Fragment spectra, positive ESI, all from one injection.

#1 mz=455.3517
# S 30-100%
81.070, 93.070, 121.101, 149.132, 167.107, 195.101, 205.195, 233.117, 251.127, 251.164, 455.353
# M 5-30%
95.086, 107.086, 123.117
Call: The ion is C30H47O3+. (p = 1.00). Retention time: 595 s.
Possible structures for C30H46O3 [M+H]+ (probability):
- CC1=CCCC2(CC(CC(C)C)C3=C(O2)C(C)(C)C(=O)C(C)(C)C3=O)C2CC(C)(C)C2CC1, p=0.04
- C=C1CCCC2(C)OC3=C(C(=O)C(C)(C)C(=O)C3(C)C)C(CC(C)C)C2CC2C1CC2(C)C, p=0.04
- CC(C)CC1C2=C(OC3(C)C=C4C(C(C)C)CCC(C)C4CC13)C(C)(C)C(=O)C(C)(C)C2=O, p=0.04
- C=C1CCC2C(CC(C)C)C3=C(OC2(C)CCC2C1CC2(C)C)C(C)(C)C(=O)C(C)(C)C3=O, p=0.04
- none of these, p=0.84
Fragment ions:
- 455.353 C30H47O3+ precursor
- 251.164 C15H23O3+
- 233.117 C14H17O3+
- 205.195 C15H25+
- 195.101 C11H15O3+
- 167.107 C10H15O2+
- 149.132 C11H17+
- 123.117 C9H15+
- 121.101 C9H13+
- 107.086 C8H11+
- 95.086 C7H11+
- 93.070 C7H9+
- 81.070 C6H9+

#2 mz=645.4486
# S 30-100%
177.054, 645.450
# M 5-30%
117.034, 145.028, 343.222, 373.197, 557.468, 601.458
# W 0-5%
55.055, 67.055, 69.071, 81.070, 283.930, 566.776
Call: Neutral losses: CO2 to 601.458. Tentative formulas, best first: C37H61N2O7+ (score 0.19, explains 74%). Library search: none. Retention time: 585 s.

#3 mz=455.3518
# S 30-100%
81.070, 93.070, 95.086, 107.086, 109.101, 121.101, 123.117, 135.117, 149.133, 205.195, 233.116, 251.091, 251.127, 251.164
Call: Fragments with one fitting formula: 149.133 C11H17+, 135.117 C10H15+, 123.117 C9H15+, 121.101 C9H13+, 109.101 C8H13+, 107.086 C8H11+, 95.086 C7H11+, 93.070 C7H9+, 81.070 C6H9+. No formula scored well. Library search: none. Retention time: 570 s.

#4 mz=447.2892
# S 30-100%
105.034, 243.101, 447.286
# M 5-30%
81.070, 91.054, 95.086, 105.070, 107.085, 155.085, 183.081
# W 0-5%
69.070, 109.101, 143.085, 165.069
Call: Tentative formulas, best first: C30H39O3+ (score 0.77, explains 82%). Under C30H39O3+: assigned ions: 243.101 C15H15O3+, 183.081 C13H11O+, 155.085 C12H11+, 107.085 C8H11+, 105.070 C8H9+, 105.034 C7H5O+, 95.086 C7H11+, 91.054 C7H7+, 81.070 C6H9+. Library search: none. Retention time: 531 s.

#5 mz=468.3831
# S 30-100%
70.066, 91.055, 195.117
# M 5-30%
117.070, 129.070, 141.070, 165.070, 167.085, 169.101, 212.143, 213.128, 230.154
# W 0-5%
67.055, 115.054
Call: Best ion formula, uncertain: C31H50NO2+. (p = 0.74). Retention time: 548 s.
Fragment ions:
- 230.154 C15H20NO+
- 213.128 C15H17O+
- 212.143 C15H18N+
- 195.117 C15H15+
- 169.101 C13H13+
- 167.085 C13H11+
- 165.070 C13H9+
- 141.070 C11H9+
- 129.070 C10H9+
- 117.070 C9H9+
- 115.054 C9H7+
- 91.055 C7H7+
- 70.066 C4H8N+
- 67.055 C5H7+

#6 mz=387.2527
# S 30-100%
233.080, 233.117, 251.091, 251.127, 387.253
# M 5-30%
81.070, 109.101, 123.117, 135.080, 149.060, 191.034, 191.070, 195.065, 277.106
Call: C24H35O4+; most likely C24H34O4 as [M+H]+. No structure assigned. (p = 0.87). Retention time: 542 s.
Fragment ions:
- 387.253 C24H35O4+ precursor
- 251.127 C14H19O4+ (loss of C10H16)
- 233.117 C14H17O3+ (loss of C10H18O)
- 233.080 C13H13O4+ (loss of C11H22)
- 195.065 C10H11O4+ (loss of C14H24)
- 191.070 C11H11O3+ (loss of C13H24O)
- 191.034 C10H7O4+ (loss of C14H28)
- 149.060 C9H9O2+
- 135.080 C9H11O+
- 123.117 C9H15+
- 109.101 C8H13+
- 81.070 C6H9+

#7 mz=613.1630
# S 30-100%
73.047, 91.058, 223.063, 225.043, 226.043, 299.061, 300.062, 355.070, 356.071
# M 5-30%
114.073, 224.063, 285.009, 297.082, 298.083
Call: Likely siloxane background ion. (p = 0.95). Retention time: 583 s.

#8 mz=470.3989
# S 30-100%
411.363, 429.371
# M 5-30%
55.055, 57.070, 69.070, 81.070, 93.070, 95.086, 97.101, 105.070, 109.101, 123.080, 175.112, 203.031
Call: Best ion formula, uncertain: C31H52NO2+. This ion alone may not settle the call. (p = 0.58). Retention time: 580 s.
Fragment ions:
- 411.363 C29H47O+ (loss of C2H5NO)
- 175.112 C12H15O+
- 123.080 C8H11O+
- 109.101 C8H13+
- 105.070 C8H9+
- 97.101 C7H13+
- 95.086 C7H11+
- 93.070 C7H9+
- 81.070 C6H9+
- 69.070 C5H9+
- 57.070 C4H9+
- 55.055 C4H7+

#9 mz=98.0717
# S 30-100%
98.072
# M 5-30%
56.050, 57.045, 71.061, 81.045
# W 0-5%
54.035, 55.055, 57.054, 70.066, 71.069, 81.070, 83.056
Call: Neutral losses: NH3 to 81.045, HCN to 71.061. Tentative formulas, best first: C4H8N3+ (score 0.89, explains 72%). The first would be C4H7N3 as [M+H]+. Under C4H8N3+: assigned ions: 81.045 C4H5N2+, 71.061 C3H7N2+, 57.045 C2H5N2+, 56.050 C3H6N+, 54.035 C3H4N+. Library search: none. Retention time: 671 s.

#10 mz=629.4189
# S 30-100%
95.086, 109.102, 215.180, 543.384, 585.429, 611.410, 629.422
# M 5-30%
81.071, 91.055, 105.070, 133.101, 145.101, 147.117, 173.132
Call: Neutral losses: H2O to 611.410, CO2 to 585.429. Tentative formulas, best first: C41H57O5+ (score 0.89, explains 93%). Under C41H57O5+: peaks explained: 611.410 C41H55O4+, 585.429 C40H57O3+, 543.384 C37H51O3+, 215.180 C16H23+, 173.132 C13H17+, 147.117 C11H15+, 145.101 C11H13+, 133.101 C10H13+, 109.102 C8H13+, 105.070 C8H9+, 95.086 C7H11+, 91.055 C7H7+, 81.071 C6H9+. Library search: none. Retention time: 593 s.

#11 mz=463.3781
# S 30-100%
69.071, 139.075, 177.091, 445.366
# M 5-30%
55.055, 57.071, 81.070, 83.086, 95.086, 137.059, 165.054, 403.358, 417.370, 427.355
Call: C29H51O4+; most likely C29H50O4 as [M+H]+. No structure assigned. (p = 0.86). Retention time: 587 s.
Possible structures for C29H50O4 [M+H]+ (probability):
- CC1=C(C)C(=O)C2(CCC(C)(O)CCCC(C)CCCC(C)CCCC(C)C)OC2(C)C1=O, p=0.12
- Alpha-Tocospiro A, CC(=O)C1(O)C(C)=C(C)C(=O)C12CCC(C)(CCCC(C)CCCC(C)CCCC(C)C)O2, p=0.08
- CC1=C(CCC(C)(O)CCCC(C)CCCC(C)CCCC(C)C)C(=O)C2(C)OC2(C)C1=O, p=0.08
- CC(=O)C12OC(C)(CCCC(C)CCCC(C)CCCC(C)C)CCC1(O)C(=O)C(C)=C2C, p=0.06
- CC1=C(C)C(=O)C2(CCC(C)(CCCC(C)CCCC(C)CCCC(C)C)O2)C(C)(O)C1=O, p=0.04
- none of these, p=0.62
Fragment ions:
- 403.358 C27H47O2+ (loss of C2H4O2)
- 177.091 C11H13O2+
- 165.054 C9H9O3+
- 139.075 C8H11O2+
- 137.059 C8H9O2+
- 95.086 C7H11+
- 83.086 C6H11+
- 81.070 C6H9+
- 69.071 C5H9+
- 57.071 C4H9+
- 55.055 C4H7+

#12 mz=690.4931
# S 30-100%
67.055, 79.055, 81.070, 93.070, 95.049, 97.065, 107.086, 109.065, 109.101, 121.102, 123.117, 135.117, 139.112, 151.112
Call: Tentative formulas, best first: C40H68NO8+ (score 0.76, explains 100%). The first would be C40H67NO8 as [M+H]+. Under C40H68NO8+: main product ions: 151.112 C10H15O+, 139.112 C9H15O+, 135.117 C10H15+, 123.117 C9H15+, 121.102 C9H13+, 109.101 C8H13+, 109.065 C7H9O+, 107.086 C8H11+, 97.065 C6H9O+, 95.049 C6H7O+, 93.070 C7H9+, 81.070 C6H9+, 79.055 C6H7+, 67.055 C5H7+. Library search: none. Retention time: 580 s.

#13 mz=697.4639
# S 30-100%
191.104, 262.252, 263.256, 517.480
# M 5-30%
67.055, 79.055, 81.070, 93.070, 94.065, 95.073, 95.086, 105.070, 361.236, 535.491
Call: Fragments with one fitting formula: 105.070 C8H9+, 95.086 C7H11+, 94.065 C6H8N+, 93.070 C7H9+, 81.070 C6H9+, 79.055 C6H7+, 67.055 C5H7+. No formula scored well. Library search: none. Retention time: 560 s.

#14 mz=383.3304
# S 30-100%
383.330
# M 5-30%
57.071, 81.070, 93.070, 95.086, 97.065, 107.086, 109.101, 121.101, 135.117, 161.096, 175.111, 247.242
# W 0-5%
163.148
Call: Tentatively 3,5-cholestadien-7-one, CC(C)CCCC(C)C1CCC2C3C(=O)C=C4C=CCCC4(C)C3CCC12C or a related isomer (C27H42O, [M+H]+). (p = 0.51). Retention time: 599 s.
Possible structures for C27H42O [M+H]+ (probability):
- 3,5-cholestadien-7-one, CC(C)CCCC(C)C1CCC2C3C(=O)C=C4C=CCCC4(C)C3CCC12C, p=0.41
- CC(C)CCCC(C)C1CCC2C3=CC=C4CC(=O)CCC4(C)C3CCC21C, p=0.20
- CC(C)CCCC(C)C1CCC2C3=CC(=O)C4CC=CCC4(C)C3CCC21C, p=0.06
- none of these, p=0.33
Fragment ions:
- 383.330 C27H43O+ precursor
- 247.242 C18H31+ (loss of C9H12O)
- 175.111 C12H15O+
- 163.148 C12H19+
- 161.096 C11H13O+
- 135.117 C10H15+
- 121.101 C9H13+
- 109.101 C8H13+
- 107.086 C8H11+
- 97.065 C6H9O+
- 95.086 C7H11+
- 93.070 C7H9+
- 81.070 C6H9+
- 57.071 C4H9+

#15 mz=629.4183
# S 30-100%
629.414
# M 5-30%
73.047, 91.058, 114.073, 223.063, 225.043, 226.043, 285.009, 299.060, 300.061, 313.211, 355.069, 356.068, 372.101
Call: No formula scored well. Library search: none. Retention time: 541 s.

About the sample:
Instrument: Q Exactive Plus
This injection: method: C18 reverse phase, positive mode, Q Exactive Plus; extract: methanol/dichloromethane/ethyl acetate/acetonitrile 1:1:1:1; setting: city: Ladera Ranch; state: CA; material: backyard soil
Title: Universtiy of Oklahoma USA soils 2019
